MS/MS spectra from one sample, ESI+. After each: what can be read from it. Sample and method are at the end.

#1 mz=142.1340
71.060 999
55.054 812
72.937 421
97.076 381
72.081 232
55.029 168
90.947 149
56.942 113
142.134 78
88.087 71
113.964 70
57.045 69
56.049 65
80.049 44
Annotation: Ion C7H16N3+, likely [M+H]+ of C7H15N3; structure open. Eluted at 44 s.
Possible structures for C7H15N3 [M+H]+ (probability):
N,N-dimethyl-4,5,6,7-tetrahydro-1H-1,3-diazepin-2-amine, CN(C)C1=NCCCCN1, p=0.18
something else, p=0.82

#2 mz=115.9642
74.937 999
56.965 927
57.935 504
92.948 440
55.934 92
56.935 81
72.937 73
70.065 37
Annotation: Likely nickel adduct ion: NiC2H4NO+. Eluted at 40 s.

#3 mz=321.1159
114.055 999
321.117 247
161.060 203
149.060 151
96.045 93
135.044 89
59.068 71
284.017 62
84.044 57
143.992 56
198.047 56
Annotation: Fragments with one fitting formula: 114.055 C5H8NO2+, 96.045 C5H6NO+, 84.044 C4H6NO+. Eluted at 57 s.

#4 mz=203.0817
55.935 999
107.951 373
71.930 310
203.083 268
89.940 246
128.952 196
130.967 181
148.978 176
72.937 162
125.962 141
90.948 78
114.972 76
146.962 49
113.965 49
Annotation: Ion formula probably C11H11N2O2+. Some main peaks are unassigned, so the spectrum may be mixed. Eluted at 110 s.

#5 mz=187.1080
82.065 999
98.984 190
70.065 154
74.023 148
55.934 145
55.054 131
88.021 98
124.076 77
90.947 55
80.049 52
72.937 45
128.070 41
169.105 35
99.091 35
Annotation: Peaks explained: 124.076 C7H10NO+, 82.065 C5H8N+, 80.049 C5H6N+, 74.023 C2H4NO2+, 70.065 C4H8N+, 55.054 C4H7+. Ion C8H15N2O3+, likely [M+H]+ of C8H14N2O3; structure open. Class: Carboxylic acids and derivatives. Eluted at 51 s.

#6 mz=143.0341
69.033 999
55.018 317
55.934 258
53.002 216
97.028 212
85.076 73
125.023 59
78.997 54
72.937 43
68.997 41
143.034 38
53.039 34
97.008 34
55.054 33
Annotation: Fragments: 125.023 C6H5O3+, 97.028 C5H5O2+, 69.033 C4H5O+, 68.997 C3HO2+, 55.018 C3H3O+, 53.002 C3HO+. Ion C6H7O4+, likely [M+H]+ of C6H6O4; structure open. Eluted at 58 s.

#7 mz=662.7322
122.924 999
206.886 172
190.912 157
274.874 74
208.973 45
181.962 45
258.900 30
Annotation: Likely inorganic or metal-containing ion. Eluted at 46 s.

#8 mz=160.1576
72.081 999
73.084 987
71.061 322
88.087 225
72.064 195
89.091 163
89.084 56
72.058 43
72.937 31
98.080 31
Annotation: Fragments with one fitting formula: 88.087 C3H10N3+, 71.061 C3H7N2+. Eluted at 45 s.

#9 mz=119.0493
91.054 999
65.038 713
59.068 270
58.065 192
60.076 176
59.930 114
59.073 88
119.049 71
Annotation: Assigned ions: 91.054 C7H7+, 65.038 C5H5+. Ion formula C8H7O+; adduct and structure open. Eluted at 131 s.
Possible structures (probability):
Phenylacetic acid, O=C(O)Cc1ccccc1 as [M+H-H2O]+, p=0.30
Benzofuran, c1ccc2occc2c1 as [M+H]+, p=0.14
something else, p=0.56

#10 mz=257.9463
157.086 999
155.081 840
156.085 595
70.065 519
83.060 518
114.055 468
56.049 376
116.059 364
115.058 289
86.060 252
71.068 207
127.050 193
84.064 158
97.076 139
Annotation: Likely inorganic or metal-containing ion. This scan alone may not settle the call. Eluted at 60 s.

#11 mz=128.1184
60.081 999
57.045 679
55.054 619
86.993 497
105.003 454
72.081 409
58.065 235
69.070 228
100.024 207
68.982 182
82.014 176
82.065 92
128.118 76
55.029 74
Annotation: Fragment formulas: 72.081 C4H10N+, 60.081 C3H10N+, 57.045 C2H5N2+, 55.054 C4H7+. Ion C6H14N3+, likely [M+H]+ of C6H13N3; structure open. Class: Organonitrogen compounds. Eluted at 43 s.
Possible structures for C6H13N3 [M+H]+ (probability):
1-but-3-enyl-2-methylguanidine, C=CCCNC(N)=NC, p=0.34
something else, p=0.66

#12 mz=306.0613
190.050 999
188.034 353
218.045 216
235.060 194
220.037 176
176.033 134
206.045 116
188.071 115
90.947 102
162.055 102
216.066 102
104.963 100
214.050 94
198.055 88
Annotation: Fragments: 218.045 C11H8NO4+, 190.050 C10H8NO3+, 188.034 C10H6NO3+. Ion formula probably C14H12NO7+. Eluted at 76 s.

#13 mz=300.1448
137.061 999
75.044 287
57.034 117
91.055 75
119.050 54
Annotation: Main product ions: 75.044 C3H7O2+, 57.034 C3H5O+. Ion formula C14H22NO6+; adduct and structure open. Eluted at 100 s.

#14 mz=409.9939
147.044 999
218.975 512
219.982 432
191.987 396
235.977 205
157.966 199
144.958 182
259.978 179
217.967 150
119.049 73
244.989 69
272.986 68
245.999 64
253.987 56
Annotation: Likely inorganic or metal-containing ion. Eluted at 130 s.

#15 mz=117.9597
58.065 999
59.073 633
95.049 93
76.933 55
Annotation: Unknown. Eluted at 66 s.

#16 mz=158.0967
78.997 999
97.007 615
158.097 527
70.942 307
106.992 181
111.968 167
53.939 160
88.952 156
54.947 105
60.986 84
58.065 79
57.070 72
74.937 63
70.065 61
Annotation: No confident match or formula. Eluted at 38 s.

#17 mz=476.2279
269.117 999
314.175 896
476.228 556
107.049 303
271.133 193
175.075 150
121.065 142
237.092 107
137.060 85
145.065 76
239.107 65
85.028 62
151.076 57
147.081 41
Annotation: Main product ions: 314.175 C19H24NO3+, 269.117 C17H17O3+, 107.049 C7H7O+. Ion formula probably C25H34NO8+. Eluted at 125 s.
Possible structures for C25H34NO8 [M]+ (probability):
COc1cc2c(cc1O)C(Cc1ccc(OC3OC(CO)C(O)C(O)C3O)cc1)[N+](C)(C)CC2, p=0.18
something else, p=0.82

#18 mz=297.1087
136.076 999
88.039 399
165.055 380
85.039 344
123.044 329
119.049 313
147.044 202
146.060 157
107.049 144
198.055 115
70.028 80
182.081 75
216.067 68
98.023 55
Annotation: Peaks explained: 136.076 C8H10NO+, 88.039 C3H6NO2+. Likely Aspartyltyrosine, NC(CC(=O)O)C(=O)NC(Cc1ccc(O)cc1)C(=O)O or a close isomer (C13H16N2O6, [M+H]+). Class: Carboxylic acids and derivatives. Eluted at 102 s.
Possible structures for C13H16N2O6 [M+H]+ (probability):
Aspartyltyrosine, NC(CC(=O)O)C(=O)NC(Cc1ccc(O)cc1)C(=O)O, p=0.71
NC(CC(=O)NC(Cc1ccc(O)cc1)C(=O)O)C(=O)O, p=0.04
something else, p=0.25

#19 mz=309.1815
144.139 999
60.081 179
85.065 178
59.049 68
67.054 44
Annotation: Formula candidates: C16H25N2O4+ (score 0.76, explains 85%). The first would be C16H24N2O4 as [M+H]+. If C16H25N2O4+: assigned ions: 144.139 C8H18NO+, 85.065 C5H9O+, 60.081 C3H10N+. Eluted at 134 s.

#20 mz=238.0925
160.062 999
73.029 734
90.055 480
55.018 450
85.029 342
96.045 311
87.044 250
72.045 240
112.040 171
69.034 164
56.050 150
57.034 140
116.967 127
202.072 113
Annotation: Assigned ions: 90.055 C3H8NO2+, 85.029 C4H5O2+, 73.029 C3H5O2+, 55.018 C3H3O+. Ion C8H16NO7+, likely [M+H]+ of C8H15NO7; structure open. Eluted at 56 s.

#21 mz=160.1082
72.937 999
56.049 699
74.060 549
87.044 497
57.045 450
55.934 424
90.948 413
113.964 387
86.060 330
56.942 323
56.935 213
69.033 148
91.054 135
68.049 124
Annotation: Main product ions: 87.044 C4H7O2+, 74.060 C3H8NO+, 56.049 C3H6N+. Ion C6H14N3O2+, likely [M+H]+ of C6H13N3O2; structure open. Some main peaks are unassigned, so the spectrum may be mixed. Eluted at 60 s.

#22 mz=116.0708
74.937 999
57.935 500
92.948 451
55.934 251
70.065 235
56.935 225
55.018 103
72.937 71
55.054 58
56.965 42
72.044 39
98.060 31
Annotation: Fragment formulas: 70.065 C4H8N+, 55.018 C3H3O+. Ion formula C5H10NO2+; adduct and structure open. Some main peaks are unassigned, so the spectrum may be mixed. Eluted at 58 s.

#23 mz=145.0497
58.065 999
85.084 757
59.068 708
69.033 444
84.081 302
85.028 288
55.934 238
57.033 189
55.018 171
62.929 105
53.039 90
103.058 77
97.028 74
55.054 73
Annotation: Precursor loses C2H4O2 to 85.028. Fragments with one fitting formula: 85.028 C4H5O2+, 69.033 C4H5O+, 57.033 C3H5O+. Eluted at 51 s.

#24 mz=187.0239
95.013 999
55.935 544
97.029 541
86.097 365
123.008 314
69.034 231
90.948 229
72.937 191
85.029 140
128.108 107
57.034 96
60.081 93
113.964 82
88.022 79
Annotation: Precursor loses CH2O2 + H2O to 123.008. Fragments with one fitting formula: 97.029 C5H5O2+, 95.013 C5H3O2+, 69.034 C4H5O+. Eluted at 58 s.

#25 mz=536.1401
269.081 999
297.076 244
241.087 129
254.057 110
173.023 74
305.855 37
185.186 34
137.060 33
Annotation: Fragment formulas: 297.076 C17H13O5+, 269.081 C16H13O4+. Ion formula probably C24H26NO13+. Eluted at 116 s.

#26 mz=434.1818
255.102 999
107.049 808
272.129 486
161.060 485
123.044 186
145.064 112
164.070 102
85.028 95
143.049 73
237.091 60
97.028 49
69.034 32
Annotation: Main product ions: 255.102 C16H15O3+, 107.049 C7H7O+. [M+H]+ of C22H27NO8; a weak lead is OCC1OC(Oc2ccc(CC3NCCc4cc(O)c(O)cc43)cc2)C(O)C(O)C1O or something close to it. Class: Isoquinolines and derivatives. Eluted at 137 s.
Possible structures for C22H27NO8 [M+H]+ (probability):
OCC1OC(Oc2ccc(CC3NCCc4cc(O)c(O)cc43)cc2)C(O)C(O)C1O, p=0.33
something else, p=0.67

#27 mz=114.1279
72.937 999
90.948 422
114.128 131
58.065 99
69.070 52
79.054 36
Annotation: Fragments: 69.070 C5H9+, 58.065 C3H8N+. Ion formula probably C7H16N+. Some main peaks are unassigned, so the spectrum may be mixed. Eluted at 41 s.

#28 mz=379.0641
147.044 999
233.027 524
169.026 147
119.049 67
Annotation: Tentatively Coumaroyl + C6H9O8, O=C(C=Cc1ccc(O)cc1)OC(C(=O)O)C(O)C(O)C(O)C(=O)O (C15H16O10, [M+Na]+). Eluted at 130 s.
Possible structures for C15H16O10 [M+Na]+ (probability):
Coumaroyl + C6H9O8, O=C(C=Cc1ccc(O)cc1)OC(C(=O)O)C(O)C(O)C(O)C(=O)O, p=0.67
something else, p=0.33

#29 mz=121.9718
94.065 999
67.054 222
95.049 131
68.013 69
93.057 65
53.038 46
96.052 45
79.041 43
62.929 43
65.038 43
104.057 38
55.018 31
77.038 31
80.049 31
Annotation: Not annotated. Eluted at 85 s.

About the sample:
Organism: Piper
MS platform: Orbitrap ID-X
Preparation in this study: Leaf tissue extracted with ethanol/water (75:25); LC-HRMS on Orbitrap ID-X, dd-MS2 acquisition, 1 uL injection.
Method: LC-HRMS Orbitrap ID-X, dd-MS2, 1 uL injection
Material: leaf
Extract: ethanol/water 75:25
Dataset: Piper Plants LC-HRMS Screening
